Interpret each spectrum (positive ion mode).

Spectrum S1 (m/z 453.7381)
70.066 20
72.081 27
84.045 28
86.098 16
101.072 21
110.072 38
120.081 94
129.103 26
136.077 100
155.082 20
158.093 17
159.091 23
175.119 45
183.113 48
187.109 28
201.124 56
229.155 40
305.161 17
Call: By mass alone: 101.072 C4H9N2O+, 86.098 C5H12N+, 84.045 C4H6NO+, 72.081 C4H10N+, 70.066 C4H8N+. Often a marker: 86.098 (leucine or isoleucine immonium), 84.045 (glutamate or glutamine fragment), 70.066 (proline immonium); isomers are possible. Retention time: 3.1 min.

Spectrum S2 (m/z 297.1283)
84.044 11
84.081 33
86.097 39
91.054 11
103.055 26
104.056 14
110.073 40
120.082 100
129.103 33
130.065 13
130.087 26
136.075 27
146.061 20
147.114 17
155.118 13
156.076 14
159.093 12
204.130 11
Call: [M+H]+ of C14H20N2O3S; a weak lead is H-Met-Phe-OH, CSCCC(N)C(=O)NC(Cc1ccccc1)C(=O)O or something close to it. This scan alone may not settle the call. Retention time: 2.8 min.
Candidates for C14H20N2O3S [M+H]+, with the chance of each: H-Met-Phe-OH, CSCCC(N)C(=O)NC(Cc1ccccc1)C(=O)O 0.43; other 0.57
Peak formulas, by exact mass: 159.093 C10H11N2+; 155.118 C8H15N2O+; 147.114 C6H15N2O2+; 146.061 C9H8NO+; 136.075 C8H10NO+; 130.087 C6H12NO2+; 130.065 C9H8N+; 129.103 C6H13N2O+; 120.082 C8H10N+; 103.055 C8H7+; 91.054 C7H7+; 86.097 C5H12N+; 84.081 C5H10N+; 84.044 C4H6NO+

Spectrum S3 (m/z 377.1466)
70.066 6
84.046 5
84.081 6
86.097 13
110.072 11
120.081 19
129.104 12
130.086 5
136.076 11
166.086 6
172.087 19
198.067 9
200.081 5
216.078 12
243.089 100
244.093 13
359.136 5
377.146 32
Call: [M+H]+ of C17H20N4O6; best candidate, uncertain: Riboflavin, Cc1cc2nc3c(=O)[nH]c(=O)nc-3n(CC(O)C(O)C(O)CO)c2cc1C. Retention time: 3.1 min.
Candidates for C17H20N4O6 [M+H]+, with the chance of each: Riboflavin, Cc1cc2nc3c(=O)[nH]c(=O)nc-3n(CC(O)C(O)C(O)CO)c2cc1C 0.63; other 0.37
Peak formulas, by exact mass: 377.146 precursor; 359.136 C17H19N4O5+ loss of H2O; 216.078 C11H10N3O2+; 200.081 C11H10N3O+; 198.067 C11H8N3O+; 172.087 C10H10N3+; 136.076 C8H10NO+; 130.086 C6H12NO2+; 129.104 C6H13N2O+; 120.081 C8H10N+; 110.072 C5H8N3+; 86.097 C5H12N+; 84.081 C5H10N+; 84.046 C4H6NO+; 70.066 C4H8N+

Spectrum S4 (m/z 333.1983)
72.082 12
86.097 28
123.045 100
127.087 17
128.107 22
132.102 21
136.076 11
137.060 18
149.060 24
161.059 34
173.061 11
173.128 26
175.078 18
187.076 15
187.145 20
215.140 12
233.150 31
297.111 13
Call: By mass alone: 86.097 C5H12N+, 72.082 C4H10N+. Often a marker: 86.097 (leucine or isoleucine immonium); isomers are possible. Retention time: 3.0 min.

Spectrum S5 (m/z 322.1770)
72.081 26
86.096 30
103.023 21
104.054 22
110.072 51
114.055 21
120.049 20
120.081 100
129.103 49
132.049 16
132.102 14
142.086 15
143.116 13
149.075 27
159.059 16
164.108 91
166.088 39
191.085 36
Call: Best ion formula, uncertain: C16H24N3O4+. Retention time: 3.0 min.
Peak formulas, by exact mass: 191.085 C15H11+; 166.088 C9H12NO2+; 164.108 C10H14NO+; 142.086 C7H12NO2+; 132.102 C6H14NO2+; 129.103 C6H13N2O+; 120.081 C8H10N+; 114.055 C5H8NO2+; 110.072 C5H8N3+; 86.096 C5H12N+; 72.081 C4H10N+

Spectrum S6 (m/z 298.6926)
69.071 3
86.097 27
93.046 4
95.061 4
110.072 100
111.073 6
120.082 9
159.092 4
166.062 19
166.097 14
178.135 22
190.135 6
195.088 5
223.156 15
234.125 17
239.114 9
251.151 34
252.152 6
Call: By mass alone: 86.097 C5H12N+. Often a marker: 86.097 (leucine or isoleucine immonium); isomers are possible. Retention time: 3.1 min.

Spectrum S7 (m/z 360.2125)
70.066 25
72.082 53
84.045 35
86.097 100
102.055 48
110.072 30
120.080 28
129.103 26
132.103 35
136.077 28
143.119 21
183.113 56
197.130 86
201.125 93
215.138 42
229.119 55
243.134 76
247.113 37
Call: [M+H]+ of C16H29N3O6; a weak lead is Glu-Leu-Val, CC(C)CC(NC(=O)C(N)CCC(=O)O)C(=O)NC(C(=O)O)C(C)C or something close to it. Retention time: 3.0 min.
Candidates for C16H29N3O6 [M+H]+, with the chance of each: Val-Glu-Leu, CC(C)CC(NC(=O)C(CCC(=O)O)NC(=O)C(N)C(C)C)C(=O)O 0.11; Glu-Leu-Val, CC(C)CC(NC(=O)C(N)CCC(=O)O)C(=O)NC(C(=O)O)C(C)C 0.06; Val-Glu-Ile, CCC(C)C(NC(=O)C(CCC(=O)O)NC(=O)C(N)C(C)C)C(=O)O 0.06; Glu-Val-Leu, CC(C)CC(NC(=O)C(NC(=O)C(N)CCC(=O)O)C(C)C)C(=O)O 0.04; Glu-Ile-Val, CCC(C)C(NC(=O)C(N)CCC(=O)O)C(=O)NC(C(=O)O)C(C)C 0.03; other 0.70
Peak formulas, by exact mass: 243.134 C11H19N2O4+; 229.119 C10H17N2O4+; 215.138 C10H19N2O3+; 201.125 C9H17N2O3+; 197.130 C10H17N2O2+; 183.113 C9H15N2O2+; 143.119 C7H15N2O+; 136.077 C8H10NO+; 132.103 C6H14NO2+; 129.103 C6H13N2O+; 120.080 C8H10N+; 110.072 C5H8N3+; 102.055 C4H8NO2+; 86.097 C5H12N+; 84.045 C4H6NO+; 72.082 C4H10N+; 70.066 C4H8N+

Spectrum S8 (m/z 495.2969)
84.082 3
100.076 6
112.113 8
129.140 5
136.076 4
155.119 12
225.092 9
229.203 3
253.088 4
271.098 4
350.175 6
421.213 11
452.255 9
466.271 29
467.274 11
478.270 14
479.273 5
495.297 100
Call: Likely formula C28H38N4O4 ([M+H]+, ion C28H39N4O4+). Retention time: 3.1 min.
Candidates for C28H38N4O4 [M+H]+, with the chance of each: O=C1CC2NCCCNCCCCN(CCCN1)C(=O)CCc1ccc(O)c(c1)Oc1ccc2cc1 (in silico) 0.17; other 0.83
Peak formulas, by exact mass: 495.297 precursor; 478.270 C28H36N3O4+ loss of NH3; 466.271 C27H36N3O4+ loss of CH3N; 452.255 C26H34N3O4+ loss of C2H5N; 421.213 C25H29N2O4+ loss of C3H10N2; 350.175 C22H24NO3+; 253.088 C16H13O3+; 229.203 C11H25N4O+; 225.092 C15H13O2+; 155.119 C8H15N2O+; 136.076 C8H10NO+; 129.140 C7H17N2+; 112.113 C7H14N+; 100.076 C5H10NO+; 84.082 C5H10N+

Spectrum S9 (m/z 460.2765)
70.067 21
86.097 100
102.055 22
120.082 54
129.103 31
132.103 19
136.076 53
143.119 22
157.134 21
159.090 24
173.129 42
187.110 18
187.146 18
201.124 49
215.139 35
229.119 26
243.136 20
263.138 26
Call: Likely formula C20H37N5O7 ([M+H]+, ion C20H38N5O7+). This scan alone may not settle the call. Retention time: 3.0 min.
Peak formulas, by exact mass: 263.138 C9H19N4O5+; 243.136 C11H19N2O4+; 229.119 C10H17N2O4+; 215.139 C10H19N2O3+; 201.124 C9H17N2O3+; 187.146 C9H19N2O2+; 187.110 C8H15N2O3+; 173.129 C8H17N2O2+; 157.134 C8H17N2O+; 143.119 C7H15N2O+; 136.076 C8H10NO+; 132.103 C6H14NO2+; 129.103 C6H13N2O+; 120.082 C8H10N+; 102.055 C4H8NO2+; 86.097 C5H12N+; 70.067 C4H8N+

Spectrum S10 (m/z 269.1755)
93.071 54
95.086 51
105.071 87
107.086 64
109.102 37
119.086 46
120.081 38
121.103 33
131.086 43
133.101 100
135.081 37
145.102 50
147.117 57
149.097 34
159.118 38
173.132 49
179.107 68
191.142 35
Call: By mass alone: 121.103 C9H13+, 109.102 C8H13+, 105.071 C8H9+, 93.071 C7H9+. Retention time: 3.0 min.

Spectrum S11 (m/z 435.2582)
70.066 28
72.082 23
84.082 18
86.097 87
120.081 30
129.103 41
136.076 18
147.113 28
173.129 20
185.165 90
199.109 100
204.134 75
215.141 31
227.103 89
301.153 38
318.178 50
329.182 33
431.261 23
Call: By mass alone: 86.097 C5H12N+, 84.082 C5H10N+, 72.082 C4H10N+, 70.066 C4H8N+. Often a marker: 86.097 (leucine or isoleucine immonium), 84.082 (lysine or pipecolate immonium), 70.066 (proline immonium); isomers are possible. Retention time: 3.1 min.

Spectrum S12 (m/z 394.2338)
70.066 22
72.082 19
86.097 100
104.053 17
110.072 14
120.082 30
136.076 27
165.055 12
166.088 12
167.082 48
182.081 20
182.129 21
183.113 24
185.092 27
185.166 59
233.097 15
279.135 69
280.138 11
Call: Best ion formula, uncertain: C20H32N3O5+. Retention time: 3.0 min.
Peak formulas, by exact mass: 279.135 C14H19N2O4+; 233.097 C17H13O+; 185.166 C10H21N2O+; 185.092 C8H13N2O3+; 183.113 C9H15N2O2+; 182.129 C9H16N3O+; 182.081 C9H12NO3+; 167.082 C8H11N2O2+; 166.088 C9H12NO2+; 165.055 C9H9O3+; 136.076 C8H10NO+; 120.082 C8H10N+; 110.072 C5H8N3+; 86.097 C5H12N+; 72.082 C4H10N+; 70.066 C4H8N+

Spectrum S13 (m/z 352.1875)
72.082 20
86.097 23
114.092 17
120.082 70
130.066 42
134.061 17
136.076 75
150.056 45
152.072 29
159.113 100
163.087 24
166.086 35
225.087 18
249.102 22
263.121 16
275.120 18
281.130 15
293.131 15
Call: Likely formula C17H25N3O5 ([M+H]+, ion C17H26N3O5+). Retention time: 3.1 min.
Peak formulas, by exact mass: 281.130 C17H17N2O2+ loss of H9NO3; 263.121 C17H15N2O+ loss of H11NO4; 249.102 C16H13N2O+; 225.087 C10H13N2O4+; 166.086 C9H12NO2+; 163.087 C9H11N2O+; 159.113 C7H15N2O2+; 152.072 C8H10NO2+; 150.056 C8H8NO2+; 136.076 C8H10NO+; 134.061 C8H8NO+; 130.066 C9H8N+; 120.082 C8H10N+; 114.092 C6H12NO+; 86.097 C5H12N+; 72.082 C4H10N+

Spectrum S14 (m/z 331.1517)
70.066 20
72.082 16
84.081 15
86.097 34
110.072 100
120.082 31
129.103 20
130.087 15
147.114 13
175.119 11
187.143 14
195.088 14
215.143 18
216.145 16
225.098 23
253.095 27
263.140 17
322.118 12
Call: By mass alone: 86.097 C5H12N+, 84.081 C5H10N+, 72.082 C4H10N+, 70.066 C4H8N+. Often a marker: 86.097 (leucine or isoleucine immonium), 84.081 (lysine or pipecolate immonium), 70.066 (proline immonium); isomers are possible. Retention time: 2.9 min.

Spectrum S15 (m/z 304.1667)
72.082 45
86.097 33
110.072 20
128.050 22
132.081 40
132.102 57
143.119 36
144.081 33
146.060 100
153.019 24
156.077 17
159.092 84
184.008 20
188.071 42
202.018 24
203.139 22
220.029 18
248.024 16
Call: [M+H]+ of C16H21N3O3; a weak lead is Val-trp, CC(C)C(N)C(=O)NC(Cc1c[nH]c2ccccc12)C(=O)O or something close to it. Retention time: 2.9 min.
Candidates for C16H21N3O3 [M+H]+, with the chance of each: Val-trp, CC(C)C(N)C(=O)NC(Cc1c[nH]c2ccccc12)C(=O)O 0.58; other 0.42
Peak formulas, by exact mass: 188.071 C11H10NO2+; 159.092 C10H11N2+; 156.077 C6H10N3O2+; 146.060 C9H8NO+; 144.081 C10H10N+; 143.119 C7H15N2O+; 132.102 C6H14NO2+; 132.081 C9H10N+; 128.050 C9H6N+; 110.072 C5H8N3+; 86.097 C5H12N+; 72.082 C4H10N+

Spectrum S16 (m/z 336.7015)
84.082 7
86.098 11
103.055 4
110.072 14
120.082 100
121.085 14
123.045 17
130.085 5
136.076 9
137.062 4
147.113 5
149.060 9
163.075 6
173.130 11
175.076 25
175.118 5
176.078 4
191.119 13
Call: By mass alone: 120.082 C8H10N+, 86.098 C5H12N+, 84.082 C5H10N+. Often a marker: 120.082 (phenylalanine immonium); isomers are possible. Retention time: 3.0 min.

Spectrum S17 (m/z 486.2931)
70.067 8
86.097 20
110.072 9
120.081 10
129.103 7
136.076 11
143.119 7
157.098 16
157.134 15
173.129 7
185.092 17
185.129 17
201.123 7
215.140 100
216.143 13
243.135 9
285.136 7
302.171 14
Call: Likely formula C22H39N5O7 ([M+H]+, ion C22H40N5O7+). Retention time: 3.0 min.
Peak formulas, by exact mass: 285.136 C14H21O6+; 243.135 C11H19N2O4+; 215.140 C10H19N2O3+; 185.129 C9H17N2O2+; 185.092 C8H13N2O3+; 173.129 C8H17N2O2+; 157.134 C8H17N2O+; 157.098 C7H13N2O2+; 143.119 C7H15N2O+; 136.076 C8H10NO+; 129.103 C6H13N2O+; 120.081 C8H10N+; 110.072 C5H8N3+; 86.097 C5H12N+; 70.067 C4H8N+

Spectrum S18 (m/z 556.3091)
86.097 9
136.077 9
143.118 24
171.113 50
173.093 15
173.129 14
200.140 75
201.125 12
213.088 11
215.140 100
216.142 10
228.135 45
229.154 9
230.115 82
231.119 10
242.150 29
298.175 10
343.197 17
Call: Best ion formula, uncertain: C24H42N7O8+. Retention time: 2.9 min.
Peak formulas, by exact mass: 242.150 C11H20N3O3+; 228.135 C10H18N3O3+; 215.140 C10H19N2O3+; 201.125 C9H17N2O3+; 200.140 C9H18N3O2+; 173.129 C8H17N2O2+; 173.093 C7H13N2O3+; 171.113 C8H15N2O2+; 143.118 C7H15N2O+; 136.077 C8H10NO+; 86.097 C5H12N+

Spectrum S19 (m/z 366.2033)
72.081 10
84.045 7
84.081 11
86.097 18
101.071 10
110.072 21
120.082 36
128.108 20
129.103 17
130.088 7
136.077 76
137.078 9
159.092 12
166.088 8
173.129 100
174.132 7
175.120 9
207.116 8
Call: Likely formula C18H27N3O5 ([M+H]+, ion C18H28N3O5+). This scan alone may not settle the call. Retention time: 3.0 min.
Candidates for C18H27N3O5 [M+H]+, with the chance of each: Val-Thr-Phe, CC(C)C(N)C(=O)NC(C(=O)NC(Cc1ccccc1)C(=O)O)C(C)O 0.09; Thr-Val-Phe, CC(C)C(NC(=O)C(N)C(C)O)C(=O)NC(Cc1ccccc1)C(=O)O 0.06; other 0.85
Peak formulas, by exact mass: 173.129 C8H17N2O2+; 166.088 C9H12NO2+; 159.092 C10H11N2+; 136.077 C8H10NO+; 130.088 C6H12NO2+; 129.103 C6H13N2O+; 128.108 C7H14NO+; 120.082 C8H10N+; 110.072 C5H8N3+; 101.071 C4H9N2O+; 86.097 C5H12N+; 84.081 C5H10N+; 84.045 C4H6NO+; 72.081 C4H10N+

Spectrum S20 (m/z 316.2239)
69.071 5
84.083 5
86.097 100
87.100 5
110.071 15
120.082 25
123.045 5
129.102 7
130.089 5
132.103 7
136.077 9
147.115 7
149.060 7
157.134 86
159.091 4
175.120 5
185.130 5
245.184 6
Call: Likely formula C15H29N3O4 ([M+H]+, ion C15H30N3O4+). This scan alone may not settle the call. Retention time: 3.1 min.
Peak formulas, by exact mass: 245.184 C12H25N2O3+ loss of C3H5NO; 185.130 C9H17N2O2+; 159.091 C10H11N2+; 157.134 C8H17N2O+; 149.060 C9H9O2+; 147.115 C6H15N2O2+; 136.077 C8H10NO+; 132.103 C6H14NO2+; 129.102 C6H13N2O+; 123.045 C7H7O2+; 120.082 C8H10N+; 110.071 C5H8N3+; 86.097 C5H12N+; 69.071 C5H9+

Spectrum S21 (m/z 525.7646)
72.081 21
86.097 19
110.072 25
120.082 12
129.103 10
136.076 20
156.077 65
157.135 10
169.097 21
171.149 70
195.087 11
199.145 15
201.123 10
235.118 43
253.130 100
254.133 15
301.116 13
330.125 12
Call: By mass alone: 86.097 C5H12N+, 72.081 C4H10N+. Often a marker: 86.097 (leucine or isoleucine immonium); isomers are possible. Retention time: 2.8 min.

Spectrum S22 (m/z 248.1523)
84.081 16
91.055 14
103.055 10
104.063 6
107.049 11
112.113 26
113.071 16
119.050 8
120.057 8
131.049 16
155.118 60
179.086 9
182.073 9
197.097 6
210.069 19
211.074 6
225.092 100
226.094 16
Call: By mass alone: 112.113 C7H14N+, 84.081 C5H10N+. Often a marker: 84.081 (lysine or pipecolate immonium); isomers are possible. Retention time: 3.1 min.

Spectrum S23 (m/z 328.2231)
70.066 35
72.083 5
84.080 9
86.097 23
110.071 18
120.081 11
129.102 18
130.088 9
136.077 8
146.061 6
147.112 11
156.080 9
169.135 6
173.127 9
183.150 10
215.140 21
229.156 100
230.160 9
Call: [M+H]+ of C16H29N3O4; a weak lead is CCC(C)C(NC(=O)C1CCCN1C(=O)C(N)C(C)C)C(=O)O or something close to it. Retention time: 2.9 min.
Candidates for C16H29N3O4 [M+H]+, with the chance of each: CCC(C)C(NC(=O)C1CCCN1C(=O)C(N)C(C)C)C(=O)O 0.32; Diprotin B, CC(C)CC(NC(=O)C1CCCN1C(=O)C(N)C(C)C)C(=O)O 0.21; Ile-Pro-Val, CCC(C)C(N)C(=O)N1CCCC1C(=O)NC(C(=O)O)C(C)C 0.04; other 0.43
Peak formulas, by exact mass: 229.156 C11H21N2O3+ loss of C5H9NO; 215.140 C10H19N2O3+; 183.150 C10H19N2O+; 173.127 C8H17N2O2+; 169.135 C9H17N2O+; 156.080 C11H10N+; 147.112 C6H15N2O2+; 146.061 C9H8NO+; 136.077 C8H10NO+; 130.088 C6H12NO2+; 129.102 C6H13N2O+; 120.081 C8H10N+; 110.071 C5H8N3+; 86.097 C5H12N+; 84.080 C5H10N+; 72.083 C4H10N+; 70.066 C4H8N+

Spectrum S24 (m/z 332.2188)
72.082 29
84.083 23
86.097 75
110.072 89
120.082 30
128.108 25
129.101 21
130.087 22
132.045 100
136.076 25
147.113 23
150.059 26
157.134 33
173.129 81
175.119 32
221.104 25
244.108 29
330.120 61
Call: Likely formula C15H29N3O5 ([M+H]+, ion C15H30N3O5+). This scan alone may not settle the call. Retention time: 2.8 min.
Candidates for C15H29N3O5 [M+H]+, with the chance of each: Ser-Leu-Leu, CC(C)CC(NC(=O)C(CC(C)C)NC(=O)C(N)CO)C(=O)O 0.06; Ser-Leu-Ile, CCC(C)C(NC(=O)C(CC(C)C)NC(=O)C(N)CO)C(=O)O 0.04; Ser-Ile-Ile, CCC(C)C(NC(=O)C(NC(=O)C(N)CO)C(C)CC)C(=O)O 0.04; Ser-Ile-Leu, CCC(C)C(NC(=O)C(N)CO)C(=O)NC(CC(C)C)C(=O)O 0.03; other 0.83
Peak formulas, by exact mass: 173.129 C8H17N2O2+; 157.134 C8H17N2O+; 147.113 C6H15N2O2+; 136.076 C8H10NO+; 132.045 C8H6NO+; 130.087 C6H12NO2+; 129.101 C6H13N2O+; 128.108 C7H14NO+; 120.082 C8H10N+; 110.072 C5H8N3+; 86.097 C5H12N+; 84.083 C5H10N+; 72.082 C4H10N+

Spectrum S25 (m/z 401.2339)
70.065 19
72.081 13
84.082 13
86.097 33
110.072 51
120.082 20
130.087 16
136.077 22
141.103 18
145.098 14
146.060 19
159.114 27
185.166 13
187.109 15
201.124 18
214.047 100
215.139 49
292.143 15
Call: By mass alone: 120.082 C8H10N+, 86.097 C5H12N+, 84.082 C5H10N+, 72.081 C4H10N+, 70.065 C4H8N+. Often a marker: 120.082 (phenylalanine immonium), 70.065 (proline immonium); isomers are possible. Retention time: 2.9 min.

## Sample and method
Source: Mus musculus
MS platform: maXis
Preparation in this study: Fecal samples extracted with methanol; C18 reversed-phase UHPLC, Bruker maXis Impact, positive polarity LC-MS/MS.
Extract: methanol
Method: C18 RP-UHPLC, positive mode, maXis Impact
Material: feces
Dataset: SEED Mouse Fecal
